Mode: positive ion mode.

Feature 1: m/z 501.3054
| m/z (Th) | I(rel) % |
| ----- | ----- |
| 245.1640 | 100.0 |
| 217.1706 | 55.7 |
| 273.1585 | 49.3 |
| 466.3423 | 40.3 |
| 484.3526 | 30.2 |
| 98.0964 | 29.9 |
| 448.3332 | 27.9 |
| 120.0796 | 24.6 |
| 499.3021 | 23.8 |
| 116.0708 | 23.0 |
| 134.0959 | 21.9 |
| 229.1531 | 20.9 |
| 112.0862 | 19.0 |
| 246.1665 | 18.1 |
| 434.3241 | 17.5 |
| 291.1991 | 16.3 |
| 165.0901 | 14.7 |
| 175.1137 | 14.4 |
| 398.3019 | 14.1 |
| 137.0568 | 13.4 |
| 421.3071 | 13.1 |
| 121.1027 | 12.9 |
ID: Fragments with one fitting formula: 116.0708 C5H10NO2+, 98.0964 C6H12N+. RT 271 s.

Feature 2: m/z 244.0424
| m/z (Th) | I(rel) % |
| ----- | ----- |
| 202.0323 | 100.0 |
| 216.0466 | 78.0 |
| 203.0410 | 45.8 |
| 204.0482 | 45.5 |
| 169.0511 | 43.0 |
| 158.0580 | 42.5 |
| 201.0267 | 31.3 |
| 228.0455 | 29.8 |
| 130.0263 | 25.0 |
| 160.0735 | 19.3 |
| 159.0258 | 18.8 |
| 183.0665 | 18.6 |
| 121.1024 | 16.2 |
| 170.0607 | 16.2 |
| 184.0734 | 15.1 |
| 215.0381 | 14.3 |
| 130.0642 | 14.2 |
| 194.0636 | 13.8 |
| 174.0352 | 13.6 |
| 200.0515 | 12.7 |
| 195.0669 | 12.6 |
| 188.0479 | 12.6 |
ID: Mass differences fit CO to 216.0466, C2H2O to 202.0323, CO2 to 200.0515. Formula candidates: C13H10NO2S+ (87% of fragment height); C10H11FNO3S+ (89% of fragment height); C7H11NNaO7+ (67% of fragment height). The first would be C13H9NO2S as [M+H]+. Under C13H10NO2S+: fragment formulas: 216.0466 C12H10NOS+, 202.0323 C11H8NOS+, 200.0515 C12H10NS+, 184.0734 C12H10NO+, 174.0352 C10H8NS+, 170.0607 C11H8NO+, 159.0258 C10H7S+, 158.0580 C10H8NO+, 130.0642 C9H8N+. RT 276 s.

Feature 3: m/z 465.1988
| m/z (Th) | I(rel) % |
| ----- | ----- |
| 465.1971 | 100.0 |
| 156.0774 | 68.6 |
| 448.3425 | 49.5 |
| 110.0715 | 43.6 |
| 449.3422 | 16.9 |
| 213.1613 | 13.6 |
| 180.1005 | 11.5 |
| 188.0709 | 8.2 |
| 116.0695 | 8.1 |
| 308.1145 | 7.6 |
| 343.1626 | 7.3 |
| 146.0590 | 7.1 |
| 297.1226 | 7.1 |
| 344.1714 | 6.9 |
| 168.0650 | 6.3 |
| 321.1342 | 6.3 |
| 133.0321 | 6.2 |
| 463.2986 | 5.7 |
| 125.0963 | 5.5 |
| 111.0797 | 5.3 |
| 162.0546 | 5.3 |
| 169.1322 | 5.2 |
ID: Ion formula probably C24H30N2NaO6+. Another ion of the same compound would help confirm this. Estimated probability 0.67. RT 246 s.
Fragment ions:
- 111.0797 = C7H11O+
- 116.0695 = C5H10NO2+
- 125.0963 = C8H13O+
- 146.0590 = C9H8NO+
- 156.0774 = C9H11NNa+
- 162.0546 = C9H8NO2+
- 168.0650 = C8H10NO3+
- 188.0709 = C11H10NO2+
- 465.1971 = precursor

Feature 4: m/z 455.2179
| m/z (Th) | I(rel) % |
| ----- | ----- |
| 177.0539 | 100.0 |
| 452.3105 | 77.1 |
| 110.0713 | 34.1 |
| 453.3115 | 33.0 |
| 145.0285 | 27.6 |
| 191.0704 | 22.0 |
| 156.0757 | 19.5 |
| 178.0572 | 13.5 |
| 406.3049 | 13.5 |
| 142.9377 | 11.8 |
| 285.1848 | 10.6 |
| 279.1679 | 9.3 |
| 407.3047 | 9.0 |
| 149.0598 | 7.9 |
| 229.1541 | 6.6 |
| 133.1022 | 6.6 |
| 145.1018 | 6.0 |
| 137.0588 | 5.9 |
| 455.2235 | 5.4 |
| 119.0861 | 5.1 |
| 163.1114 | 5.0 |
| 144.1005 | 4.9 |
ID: Likely formula C25H30N2O6 ([M+H]+, ion C25H31N2O6+). This scan alone may not settle the call. Estimated probability 0.79. RT 266 s.
Fragment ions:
- 119.0861 = C9H11+
- 133.1022 = C10H13+
- 137.0588 = C8H9O2+
- 144.1005 = C7H14NO2+
- 145.0285 = C9H5O2+
- 145.1018 = C11H13+
- 149.0598 = C9H9O2+
- 163.1114 = C11H15O+
- 177.0539 = C10H9O3+
- 191.0704 = C11H11O3+
- 229.1541 = C11H21N2O3+
- 279.1679 = C15H23N2O3+ (C10H8O3 lost)
- 285.1848 = C19H25O2+ (C6H6N2O4 lost)
Structure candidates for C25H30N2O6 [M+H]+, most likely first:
- 15% COc1cc(C=CC(=O)NCCCCCNC(=O)C=Cc2ccc(O)c(OC)c2)ccc1O (in silico)
- 85% other

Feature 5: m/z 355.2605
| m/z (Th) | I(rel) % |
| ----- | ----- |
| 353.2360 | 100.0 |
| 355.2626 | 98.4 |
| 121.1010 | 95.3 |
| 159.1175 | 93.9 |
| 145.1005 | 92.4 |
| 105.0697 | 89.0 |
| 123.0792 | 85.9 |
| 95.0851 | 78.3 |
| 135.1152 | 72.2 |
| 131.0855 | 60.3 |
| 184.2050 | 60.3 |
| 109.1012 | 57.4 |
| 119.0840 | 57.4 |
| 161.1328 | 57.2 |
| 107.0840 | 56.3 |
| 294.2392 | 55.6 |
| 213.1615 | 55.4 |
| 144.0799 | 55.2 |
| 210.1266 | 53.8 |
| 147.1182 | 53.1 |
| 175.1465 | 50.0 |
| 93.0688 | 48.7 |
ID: Ion formula probably C24H35O2+. Estimated probability 0.59. RT 278 s.
Fragment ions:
- 93.0688 = C7H9+
- 95.0851 = C7H11+
- 105.0697 = C8H9+
- 107.0840 = C8H11+
- 109.1012 = C8H13+
- 119.0840 = C9H11+
- 121.1010 = C9H13+
- 131.0855 = C10H11+
- 135.1152 = C10H15+
- 145.1005 = C11H13+
- 159.1175 = C12H15+ (C12H20O2 lost)
- 161.1328 = C12H17+ (C12H18O2 lost)
- 175.1465 = C13H19+ (C11H16O2 lost)
- 213.1615 = C16H21+ (C8H14O2 lost)
- 355.2626 = precursor

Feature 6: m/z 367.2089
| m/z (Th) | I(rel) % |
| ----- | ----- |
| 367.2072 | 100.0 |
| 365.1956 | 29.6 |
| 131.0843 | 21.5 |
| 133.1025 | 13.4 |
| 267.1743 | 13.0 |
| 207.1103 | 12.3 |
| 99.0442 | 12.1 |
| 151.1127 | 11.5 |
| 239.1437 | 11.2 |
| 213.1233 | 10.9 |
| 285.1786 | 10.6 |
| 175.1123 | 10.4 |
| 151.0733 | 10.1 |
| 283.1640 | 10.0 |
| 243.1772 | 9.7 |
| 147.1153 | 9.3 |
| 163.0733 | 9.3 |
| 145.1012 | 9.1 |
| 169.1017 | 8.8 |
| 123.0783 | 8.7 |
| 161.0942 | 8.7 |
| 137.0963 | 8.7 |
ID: Ion formula probably C20H31O6+. Estimated probability 0.54. RT 248 s.
Fragment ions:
- 99.0442 = C5H7O2+
- 131.0843 = C10H11+
- 137.0963 = C9H13O+
- 145.1012 = C11H13+
- 147.1153 = C11H15+
- 151.0733 = C9H11O2+
- 151.1127 = C10H15O+
- 161.0942 = C11H13O+
- 163.0733 = C10H11O2+
- 169.1017 = C13H13+ (C7H18O6 lost)
- 175.1123 = C12H15O+ (C8H16O5 lost)
- 239.1437 = C17H19O+ (C3H12O5 lost)
- 267.1743 = C19H23O+ (CH8O5 lost)
- 367.2072 = precursor

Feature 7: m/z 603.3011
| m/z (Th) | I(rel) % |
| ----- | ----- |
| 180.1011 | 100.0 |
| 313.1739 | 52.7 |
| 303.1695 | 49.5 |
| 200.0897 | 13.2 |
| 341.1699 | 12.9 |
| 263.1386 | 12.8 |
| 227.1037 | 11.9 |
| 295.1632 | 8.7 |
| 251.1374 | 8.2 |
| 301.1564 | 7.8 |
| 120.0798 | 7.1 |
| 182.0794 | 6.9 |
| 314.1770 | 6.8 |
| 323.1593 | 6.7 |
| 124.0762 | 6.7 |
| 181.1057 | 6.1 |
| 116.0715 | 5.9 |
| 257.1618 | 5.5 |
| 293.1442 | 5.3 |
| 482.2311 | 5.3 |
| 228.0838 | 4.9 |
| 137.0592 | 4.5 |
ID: Likely formula C30H42N4O9 ([M+H]+, ion C30H43N4O9+). This scan alone may not settle the call. Estimated probability 0.87. RT 271 s.
Fragment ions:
- 116.0715 = C5H10NO2+
- 120.0798 = C8H10N+
- 124.0762 = C7H10NO+
- 137.0592 = C8H9O2+
- 180.1011 = C10H14NO2+
- 182.0794 = C9H12NO3+
- 200.0897 = C9H14NO4+
- 251.1374 = C13H19N2O3+
- 263.1386 = C14H19N2O3+
- 293.1442 = C10H21N4O6+

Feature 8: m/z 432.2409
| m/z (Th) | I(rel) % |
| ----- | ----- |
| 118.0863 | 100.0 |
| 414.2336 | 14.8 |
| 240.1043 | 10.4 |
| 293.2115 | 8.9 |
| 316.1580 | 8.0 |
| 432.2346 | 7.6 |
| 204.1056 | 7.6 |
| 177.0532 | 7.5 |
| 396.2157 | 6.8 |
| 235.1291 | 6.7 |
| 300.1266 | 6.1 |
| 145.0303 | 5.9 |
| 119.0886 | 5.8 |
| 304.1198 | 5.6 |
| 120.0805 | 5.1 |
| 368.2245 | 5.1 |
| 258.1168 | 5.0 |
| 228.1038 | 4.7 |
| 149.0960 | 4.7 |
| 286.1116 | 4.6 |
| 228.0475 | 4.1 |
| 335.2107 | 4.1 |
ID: Ion formula probably C21H38NO6S+. This scan alone may not settle the call. Estimated probability 0.70. RT 266 s.
Fragment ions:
- 118.0863 = C5H12NO2+
- 120.0805 = C8H10N+
- 145.0303 = C6H9O2S+
- 149.0960 = C10H13O+
- 177.0532 = C10H9O3+
- 204.1056 = C9H18NO2S+
- 228.1038 = C11H18NO2S+
- 235.1291 = C14H19O3+ (C7H19NO3S lost)
- 240.1043 = C12H18NO2S+ (C9H20O4 lost)
- 258.1168 = C12H20NO3S+ (C9H18O3 lost)
- 286.1116 = C13H20NO4S+ (C8H18O2 lost)
- 300.1266 = C14H22NO4S+ (C7H16O2 lost)
- 304.1198 = C13H22NO5S+ (C8H16O lost)
- 316.1580 = C15H26NO4S+ (C6H12O2 lost)
- 368.2245 = C20H34NO3S+ (CH2O2 + H2O lost)
- 396.2157 = C21H34NO4S+ (2 H2O lost)
- 414.2336 = C21H36NO5S+ (H2O lost)
- 432.2346 = precursor

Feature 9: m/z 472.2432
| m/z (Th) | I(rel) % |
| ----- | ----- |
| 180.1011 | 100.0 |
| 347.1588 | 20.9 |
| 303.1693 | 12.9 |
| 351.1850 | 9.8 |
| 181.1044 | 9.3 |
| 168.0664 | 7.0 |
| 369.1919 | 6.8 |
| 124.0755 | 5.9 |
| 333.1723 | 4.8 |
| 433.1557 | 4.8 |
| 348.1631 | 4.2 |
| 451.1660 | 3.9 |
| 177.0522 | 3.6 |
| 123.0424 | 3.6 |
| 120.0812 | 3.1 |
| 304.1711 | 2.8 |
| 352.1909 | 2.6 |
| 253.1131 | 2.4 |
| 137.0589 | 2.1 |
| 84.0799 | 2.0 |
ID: Formula candidates: C23H39NO7P+ (88% of fragment height). RT 257 s.

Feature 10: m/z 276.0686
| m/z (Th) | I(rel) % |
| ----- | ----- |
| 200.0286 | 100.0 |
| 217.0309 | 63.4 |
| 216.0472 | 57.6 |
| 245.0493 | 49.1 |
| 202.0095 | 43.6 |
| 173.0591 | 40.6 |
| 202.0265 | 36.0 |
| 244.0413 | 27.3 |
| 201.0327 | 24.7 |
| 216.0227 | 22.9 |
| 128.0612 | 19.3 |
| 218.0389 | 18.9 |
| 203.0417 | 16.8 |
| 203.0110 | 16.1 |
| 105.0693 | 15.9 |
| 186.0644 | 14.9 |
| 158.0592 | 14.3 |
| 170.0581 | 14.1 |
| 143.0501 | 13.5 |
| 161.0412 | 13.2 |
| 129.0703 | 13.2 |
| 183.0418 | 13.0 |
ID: Ion formula probably C14H14NO3S+. Estimated probability 0.89. RT 276 s.
Fragment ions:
- 105.0693 = C8H9+ (C6H5NO3S lost)
- 129.0703 = C10H9+ (C4H5NO3S lost)
- 158.0592 = C10H8NO+ (C4H6O2S lost)
- 161.0412 = C10H9S+ (C4H5NO3 lost)
- 170.0581 = C11H8NO+ (C3H6O2S lost)
- 173.0591 = C11H9O2+ (C3H5NOS lost)
- 183.0418 = C12H7O2+ (C2H7NOS lost)
- 216.0472 = C12H10NOS+ (C2H4O2 lost)
- 217.0309 = C12H9O2S+ (C2H5NO lost)
- 244.0413 = C13H10NO2S+ (CH4O lost)

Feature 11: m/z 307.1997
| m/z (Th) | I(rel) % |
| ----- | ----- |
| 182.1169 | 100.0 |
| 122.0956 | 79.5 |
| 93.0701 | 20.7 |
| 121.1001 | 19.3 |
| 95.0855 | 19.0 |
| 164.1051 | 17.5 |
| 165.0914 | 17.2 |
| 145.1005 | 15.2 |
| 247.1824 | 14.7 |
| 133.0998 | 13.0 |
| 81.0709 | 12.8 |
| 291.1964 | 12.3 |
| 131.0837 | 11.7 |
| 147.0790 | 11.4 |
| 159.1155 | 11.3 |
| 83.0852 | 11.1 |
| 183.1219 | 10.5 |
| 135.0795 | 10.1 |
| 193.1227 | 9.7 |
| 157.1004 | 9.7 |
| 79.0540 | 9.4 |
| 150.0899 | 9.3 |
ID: Fragments with one fitting formula: 93.0701 C7H9+, 83.0852 C6H11+, 81.0709 C6H9+. Formula candidates: C17H27N2O3+ (88% of fragment height). RT 272 s.

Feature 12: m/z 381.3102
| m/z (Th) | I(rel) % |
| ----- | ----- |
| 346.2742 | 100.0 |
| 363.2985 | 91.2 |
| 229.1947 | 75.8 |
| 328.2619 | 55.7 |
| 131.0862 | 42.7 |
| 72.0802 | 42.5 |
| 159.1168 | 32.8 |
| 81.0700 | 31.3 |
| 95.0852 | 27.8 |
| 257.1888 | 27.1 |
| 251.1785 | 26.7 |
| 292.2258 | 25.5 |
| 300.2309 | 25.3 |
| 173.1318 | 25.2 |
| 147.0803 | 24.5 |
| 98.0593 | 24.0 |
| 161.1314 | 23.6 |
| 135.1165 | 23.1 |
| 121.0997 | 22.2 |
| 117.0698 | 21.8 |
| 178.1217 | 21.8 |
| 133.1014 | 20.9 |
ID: Ion formula probably C22H41N2O3+. Estimated probability 0.69. RT 274 s.
Fragment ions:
- 72.0802 = C4H10N+
- 81.0700 = C6H9+
- 95.0852 = C7H11+
- 98.0593 = C5H8NO+
- 117.0698 = C9H9+
- 121.0997 = C9H13+
- 131.0862 = C10H11+
- 133.1014 = C10H13+
- 135.1165 = C10H15+
- 147.0803 = C10H11O+
- 159.1168 = C12H15+
- 161.1314 = C12H17+
- 173.1318 = C13H17+
- 178.1217 = C11H16NO+
- 292.2258 = C18H30NO2+ (C4H11NO lost)
- 300.2309 = C20H30NO+ (C2H11NO2 lost)
- 328.2619 = C22H34NO+ (2 H2O + NH3 lost)
- 346.2742 = C22H36NO2+ (H2O + NH3 lost)
- 363.2985 = C22H39N2O2+ (H2O lost)

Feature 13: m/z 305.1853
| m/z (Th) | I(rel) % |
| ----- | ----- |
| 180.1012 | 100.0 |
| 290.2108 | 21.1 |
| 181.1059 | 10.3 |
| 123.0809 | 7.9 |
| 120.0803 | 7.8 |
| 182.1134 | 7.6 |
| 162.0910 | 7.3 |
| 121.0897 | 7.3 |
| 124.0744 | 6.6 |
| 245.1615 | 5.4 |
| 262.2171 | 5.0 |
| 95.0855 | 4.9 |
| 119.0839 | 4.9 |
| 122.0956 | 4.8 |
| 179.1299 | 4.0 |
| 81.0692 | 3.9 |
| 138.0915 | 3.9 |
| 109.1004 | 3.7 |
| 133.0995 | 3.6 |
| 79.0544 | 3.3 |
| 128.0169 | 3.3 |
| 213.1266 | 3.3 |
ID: Formula candidates: C17H25N2O3+ (78% of fragment height). RT 263 s.

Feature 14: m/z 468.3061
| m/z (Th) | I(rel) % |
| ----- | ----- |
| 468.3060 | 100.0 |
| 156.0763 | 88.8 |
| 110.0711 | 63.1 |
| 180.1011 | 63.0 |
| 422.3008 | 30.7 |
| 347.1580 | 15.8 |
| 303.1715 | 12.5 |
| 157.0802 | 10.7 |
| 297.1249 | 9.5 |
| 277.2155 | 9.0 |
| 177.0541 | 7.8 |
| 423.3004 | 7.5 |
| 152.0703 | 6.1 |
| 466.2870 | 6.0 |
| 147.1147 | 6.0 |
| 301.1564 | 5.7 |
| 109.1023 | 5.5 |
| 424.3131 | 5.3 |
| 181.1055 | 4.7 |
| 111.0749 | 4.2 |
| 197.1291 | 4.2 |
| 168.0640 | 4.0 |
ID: Ion formula probably C24H42N3O6+. Estimated probability 0.77. RT 252 s.
Fragment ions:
- 109.1023 = C8H13+
- 110.0711 = C5H8N3+
- 147.1147 = C11H15+
- 152.0703 = C8H10NO2+
- 156.0763 = C6H10N3O2+
- 168.0640 = C8H10NO3+
- 177.0541 = C10H9O3+
- 180.1011 = C10H14NO2+
- 197.1291 = C10H17N2O2+
- 277.2155 = C18H29O2+ (C6H13N3O4 lost)
- 422.3008 = C23H40N3O4+ (CH2O2 lost)
- 424.3131 = C23H42N3O4+ (CO2 lost)
- 468.3060 = precursor

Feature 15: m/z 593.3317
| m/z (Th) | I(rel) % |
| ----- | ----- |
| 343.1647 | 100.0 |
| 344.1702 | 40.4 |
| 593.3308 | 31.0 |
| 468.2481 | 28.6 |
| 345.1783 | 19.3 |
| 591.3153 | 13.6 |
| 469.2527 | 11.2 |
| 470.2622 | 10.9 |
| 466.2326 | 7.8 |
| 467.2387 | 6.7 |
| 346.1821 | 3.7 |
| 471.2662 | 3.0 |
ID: Likely formula C33H44N4O6 ([M+H]+, ion C33H45N4O6+). Estimated probability 0.88. RT 256 s.
Fragment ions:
- 467.2387 = C28H35O6+ (C5H10N4 lost)
- 593.3308 = precursor
Structure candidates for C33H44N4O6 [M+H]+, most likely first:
- 12% CCC1=C(C)C(=O)NC1CC1=NC(=Cc2[nH]c(CC3NC(=O)C(CC)C3C)c(C)c2CCC(=O)O)C(CCC(=O)O)=C1C (in silico)
- 4% CCC=C(C)C(Cc1[nH]c(C=C2N=C(CC3NC(=O)C(C)=C3CC)C(C)=C2CCC(=O)O)c(CCC(=O)O)c1C)NC=O
- 84% other

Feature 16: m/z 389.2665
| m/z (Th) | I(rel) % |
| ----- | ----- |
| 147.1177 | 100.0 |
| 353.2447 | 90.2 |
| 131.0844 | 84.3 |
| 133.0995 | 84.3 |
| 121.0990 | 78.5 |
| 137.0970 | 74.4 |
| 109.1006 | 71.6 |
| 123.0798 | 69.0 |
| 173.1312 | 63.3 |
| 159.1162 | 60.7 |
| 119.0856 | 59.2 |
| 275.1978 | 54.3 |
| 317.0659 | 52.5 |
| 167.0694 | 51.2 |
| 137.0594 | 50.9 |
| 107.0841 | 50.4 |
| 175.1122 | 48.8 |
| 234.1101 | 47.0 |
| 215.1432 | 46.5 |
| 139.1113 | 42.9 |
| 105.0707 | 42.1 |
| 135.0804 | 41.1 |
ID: Ion formula probably C24H37O4+. Estimated probability 0.76. RT 261 s.
Fragment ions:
- 105.0707 = C8H9+
- 107.0841 = C8H11+
- 109.1006 = C8H13+
- 119.0856 = C9H11+
- 121.0990 = C9H13+
- 131.0844 = C10H11+
- 133.0995 = C10H13+
- 135.0804 = C9H11O+
- 137.0594 = C8H9O2+
- 137.0970 = C9H13O+
- 139.1113 = C9H15O+
- 147.1177 = C11H15+
- 159.1162 = C12H15+
- 167.0694 = C9H11O3+
- 173.1312 = C13H17+
- 175.1122 = C12H15O+
- 215.1432 = C15H19O+ (C9H18O3 lost)
- 275.1978 = C18H27O2+ (C6H10O2 lost)
- 353.2447 = C24H33O2+ (2 H2O lost)

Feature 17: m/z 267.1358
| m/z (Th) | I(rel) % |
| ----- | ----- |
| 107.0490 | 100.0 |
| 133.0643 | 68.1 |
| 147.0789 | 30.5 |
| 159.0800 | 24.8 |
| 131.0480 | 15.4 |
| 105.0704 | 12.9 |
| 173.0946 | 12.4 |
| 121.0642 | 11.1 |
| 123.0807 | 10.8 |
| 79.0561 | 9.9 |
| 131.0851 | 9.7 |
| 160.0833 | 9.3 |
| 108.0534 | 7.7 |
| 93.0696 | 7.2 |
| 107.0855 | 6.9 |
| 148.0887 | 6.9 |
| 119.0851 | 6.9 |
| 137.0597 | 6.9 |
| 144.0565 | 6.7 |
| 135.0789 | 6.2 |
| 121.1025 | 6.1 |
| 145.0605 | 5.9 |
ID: Likely formula C18H18O2 ([M+H]+, ion C18H19O2+). Estimated probability 0.75. RT 247 s.
Fragment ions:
- 93.0696 = C7H9+ (C11H10O2 lost)
- 105.0704 = C8H9+ (C10H10O2 lost)
- 107.0490 = C7H7O+ (C11H12O lost)
- 107.0855 = C8H11+ (C10H8O2 lost)
- 119.0851 = C9H11+ (C9H8O2 lost)
- 121.0642 = C8H9O+ (C10H10O lost)
- 121.1025 = C9H13+ (C9H6O2 lost)
- 131.0480 = C9H7O+ (C9H12O lost)
- 131.0851 = C10H11+ (C8H8O2 lost)
- 133.0643 = C9H9O+ (C9H10O lost)
- 135.0789 = C9H11O+ (C9H8O lost)
- 137.0597 = C8H9O2+ (C10H10 lost)
- 147.0789 = C10H11O+ (C8H8O lost)
- 159.0800 = C11H11O+ (C7H8O lost)
- 173.0946 = C12H13O+ (C6H6O lost)
Structure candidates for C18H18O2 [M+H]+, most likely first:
- 8% 4b,5,6,10b,11,12-hexahydrochrysene-2,8-diol, Oc1ccc2c(c1)CCC1c3ccc(O)cc3CCC21
- 5% Oc1ccc2c(c1)CCC1(C2)Cc2ccc(O)cc2C1
- 4% Oc1ccc2c(c1)CC1(CC2)Cc2ccc(O)cc2C1
- 83% other

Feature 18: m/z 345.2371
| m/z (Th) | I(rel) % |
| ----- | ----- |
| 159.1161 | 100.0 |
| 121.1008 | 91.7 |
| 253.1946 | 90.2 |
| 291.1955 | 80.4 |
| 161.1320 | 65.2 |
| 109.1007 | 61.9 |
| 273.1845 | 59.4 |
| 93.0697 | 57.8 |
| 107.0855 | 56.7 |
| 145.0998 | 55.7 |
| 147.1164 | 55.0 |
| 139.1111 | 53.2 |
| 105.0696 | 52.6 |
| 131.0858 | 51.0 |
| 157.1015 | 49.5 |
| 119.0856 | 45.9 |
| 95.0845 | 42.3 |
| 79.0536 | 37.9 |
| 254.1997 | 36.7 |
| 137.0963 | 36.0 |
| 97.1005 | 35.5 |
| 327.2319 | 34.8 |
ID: Ion formula probably C22H33O3+. Estimated probability 0.80. RT 272 s.
Fragment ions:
- 79.0536 = C6H7+
- 93.0697 = C7H9+
- 95.0845 = C7H11+
- 97.1005 = C7H13+
- 105.0696 = C8H9+
- 107.0855 = C8H11+
- 109.1007 = C8H13+
- 119.0856 = C9H11+
- 121.1008 = C9H13+
- 131.0858 = C10H11+
- 137.0963 = C9H13O+
- 139.1111 = C9H15O+
- 145.0998 = C11H13+
- 147.1164 = C11H15+ (C11H18O3 lost)
- 157.1015 = C12H13+ (C10H20O3 lost)
- 159.1161 = C12H15+ (C10H18O3 lost)
- 161.1320 = C12H17+ (C10H16O3 lost)
- 253.1946 = C19H25+ (C3H8O3 lost)
- 273.1845 = C18H25O2+ (C4H8O lost)
- 291.1955 = C18H27O3+ (C4H6 lost)
- 327.2319 = C22H31O2+ (H2O lost)

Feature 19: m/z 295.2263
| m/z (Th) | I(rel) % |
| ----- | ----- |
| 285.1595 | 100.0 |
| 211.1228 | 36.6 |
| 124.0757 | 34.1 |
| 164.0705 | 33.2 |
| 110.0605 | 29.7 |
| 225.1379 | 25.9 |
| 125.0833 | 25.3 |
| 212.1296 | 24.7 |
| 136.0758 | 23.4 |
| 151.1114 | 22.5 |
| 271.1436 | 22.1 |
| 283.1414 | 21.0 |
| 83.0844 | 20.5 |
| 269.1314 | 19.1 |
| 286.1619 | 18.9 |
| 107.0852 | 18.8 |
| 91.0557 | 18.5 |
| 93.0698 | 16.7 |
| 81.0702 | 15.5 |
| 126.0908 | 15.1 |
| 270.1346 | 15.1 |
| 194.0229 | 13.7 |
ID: Fragments with one fitting formula: 83.0844 C6H11+, 81.0702 C6H9+. RT 258 s.

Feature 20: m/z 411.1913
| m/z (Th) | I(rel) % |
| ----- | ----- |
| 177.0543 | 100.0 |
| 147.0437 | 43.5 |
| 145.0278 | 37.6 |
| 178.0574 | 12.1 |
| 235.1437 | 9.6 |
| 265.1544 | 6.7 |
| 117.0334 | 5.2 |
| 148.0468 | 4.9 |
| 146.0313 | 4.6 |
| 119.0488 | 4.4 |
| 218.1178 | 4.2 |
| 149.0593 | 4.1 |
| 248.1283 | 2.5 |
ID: Likely COc1cc(C=CC(=O)NCCCCNC(=O)C=Cc2ccc(O)cc2)ccc1O (C23H26N2O5, [M+H]+). Estimated probability 0.73. RT 251 s.
Fragment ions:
- 117.0334 = C8H5O+
- 119.0488 = C8H7O+ (piece *C=Cc1ccc(O)cc1)
- 145.0278 = C9H5O2+
- 147.0437 = C9H7O2+ coumaroyl acylium
- 149.0593 = C9H9O2+
- 177.0543 = C10H9O3+ feruloyl acylium
- 218.1178 = C13H16NO2+ (piece *CCCCNC(=O)C=Cc1ccc(O)cc1)
- 235.1437 = C13H19N2O2+ (piece *NCCCCNC(=O)C=Cc1ccc(O)cc1)
Structure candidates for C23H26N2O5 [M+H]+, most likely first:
- 73% COc1cc(C=CC(=O)NCCCCNC(=O)C=Cc2ccc(O)cc2)ccc1O
- 4% Coumaroyl feruloylputrescine, COc1cc(C=CC(=O)N(CCCCN)C(=O)C=Cc2ccc(O)cc2)ccc1O
- 23% other

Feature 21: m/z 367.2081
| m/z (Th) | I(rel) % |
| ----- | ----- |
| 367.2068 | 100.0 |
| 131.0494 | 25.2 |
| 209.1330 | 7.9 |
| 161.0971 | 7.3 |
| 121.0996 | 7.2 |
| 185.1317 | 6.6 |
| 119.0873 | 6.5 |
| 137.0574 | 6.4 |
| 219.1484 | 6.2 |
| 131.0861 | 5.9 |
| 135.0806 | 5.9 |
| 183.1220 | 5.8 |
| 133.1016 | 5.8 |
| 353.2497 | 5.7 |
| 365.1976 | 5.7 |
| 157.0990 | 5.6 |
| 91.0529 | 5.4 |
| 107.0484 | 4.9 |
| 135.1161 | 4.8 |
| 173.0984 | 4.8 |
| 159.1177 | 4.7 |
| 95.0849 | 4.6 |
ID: Ion formula probably C20H31O6+. This scan alone may not settle the call. Estimated probability 0.71. RT 273 s.
Fragment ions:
- 91.0529 = C7H7+
- 95.0849 = C7H11+
- 107.0484 = C7H7O+
- 121.0996 = C9H13+
- 131.0494 = C9H7O+
- 131.0861 = C10H11+
- 133.1016 = C10H13+
- 135.0806 = C9H11O+
- 135.1161 = C10H15+
- 137.0574 = C8H9O2+
- 157.0990 = C12H13+
- 159.1177 = C12H15+
- 161.0971 = C11H13O+
- 185.1317 = C14H17+ (C6H14O6 lost)
- 367.2068 = precursor

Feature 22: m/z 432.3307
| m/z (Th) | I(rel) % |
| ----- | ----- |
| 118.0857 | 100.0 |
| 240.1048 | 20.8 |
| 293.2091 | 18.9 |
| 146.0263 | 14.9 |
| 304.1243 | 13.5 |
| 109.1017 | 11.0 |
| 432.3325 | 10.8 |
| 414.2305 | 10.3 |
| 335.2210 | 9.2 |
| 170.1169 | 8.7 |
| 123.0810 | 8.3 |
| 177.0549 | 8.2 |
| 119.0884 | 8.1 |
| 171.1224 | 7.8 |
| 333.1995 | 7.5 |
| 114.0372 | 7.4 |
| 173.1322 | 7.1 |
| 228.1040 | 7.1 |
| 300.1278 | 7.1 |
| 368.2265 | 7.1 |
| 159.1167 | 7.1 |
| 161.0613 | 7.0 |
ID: Fragments with one fitting formula: 118.0857 C5H12NO2+, 109.1017 C8H13+. RT 268 s.

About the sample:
Source: Mus musculus
Mass spectrometer: maXis
Preparation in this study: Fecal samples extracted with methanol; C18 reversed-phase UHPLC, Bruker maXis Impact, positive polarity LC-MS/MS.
Sample: extract: methanol; method: C18 RP-UHPLC, positive mode, maXis Impact; material: feces
Title: SEED Mouse Fecal
Keywords: mouse, fecal, SEED
MassIVE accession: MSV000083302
